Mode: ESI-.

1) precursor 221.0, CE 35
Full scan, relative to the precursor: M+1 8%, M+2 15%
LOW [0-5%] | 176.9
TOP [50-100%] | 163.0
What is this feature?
Best ion formula, uncertain: C8H5Cl2O3-. The selected precursor is its M+2 isotope peak. Eluted at 1126 s.

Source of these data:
Listed for the study as a whole: Jatropha curcas, blank sample
MS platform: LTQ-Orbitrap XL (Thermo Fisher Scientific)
This injection: isolate: KDRI2022_SE15_JC0004; tissue: fruit; dev stage: stage 4; organism: Jatropha curcas
Study: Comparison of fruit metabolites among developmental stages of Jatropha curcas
